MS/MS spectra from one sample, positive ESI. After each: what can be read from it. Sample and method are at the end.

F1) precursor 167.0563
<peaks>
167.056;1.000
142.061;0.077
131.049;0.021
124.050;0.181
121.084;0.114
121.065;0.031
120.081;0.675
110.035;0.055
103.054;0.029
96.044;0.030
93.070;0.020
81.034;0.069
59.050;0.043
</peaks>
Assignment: Likely formula C6H6N4O2 ([M+H]+, ion C6H7N4O2+). It comes off at 0.6 min.

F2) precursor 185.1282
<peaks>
185.128;0.173 C9H17N2O2+ precursor
143.118;0.129 C7H15N2O+
127.095;0.035
126.091;1.000 C7H12NO+
125.107;0.252 C7H13N2+
100.076;0.067 C5H10NO+
98.060;0.075 C5H8NO+
</peaks>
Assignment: [M+H]+ of C9H16N2O2, probably N-[3-(2-oxopyrrolidin-1-yl)propyl]acetamide, CC(=O)NCCCN1CCCC1=O. Class: Pyrrolidines. It comes off at 0.6 min.
Ranked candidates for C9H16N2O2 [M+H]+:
- 76% N-[3-(2-oxopyrrolidin-1-yl)propyl]acetamide, CC(=O)NCCCN1CCCC1=O
- 24% other

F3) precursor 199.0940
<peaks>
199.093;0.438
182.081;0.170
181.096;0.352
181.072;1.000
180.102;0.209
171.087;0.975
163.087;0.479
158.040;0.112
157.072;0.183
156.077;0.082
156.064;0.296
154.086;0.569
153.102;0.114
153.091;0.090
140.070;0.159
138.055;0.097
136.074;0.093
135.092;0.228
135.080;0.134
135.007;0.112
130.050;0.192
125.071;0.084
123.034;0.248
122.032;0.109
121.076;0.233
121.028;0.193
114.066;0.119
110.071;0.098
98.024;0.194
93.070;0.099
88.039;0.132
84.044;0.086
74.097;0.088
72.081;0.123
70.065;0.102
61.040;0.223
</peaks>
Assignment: Low-mass fragments fit 171.087 C6H11N4O2+, 156.077 C6H10N3O2+, 154.086 C8H12NO2+, 153.102 C8H13N2O+, 140.070 C7H10NO2+, 138.055 C7H8NO2+, 135.092 C8H11N2+, 130.050 C5H8NO3+, 125.071 C6H9N2O+, 121.076 C7H9N2+, 114.066 C4H8N3O+, 110.071 C5H8N3+, 70.065 C4H8N+. It comes off at 0.6 min.

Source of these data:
Species: Homo sapiens
Mass spectrometer: Q Exactive
Material: urine
Method: C18 RP-UHPLC, positive mode, Q Exactive
Study: IIN - Seed Urine Data
Keywords: Urine, Diabetes, Human
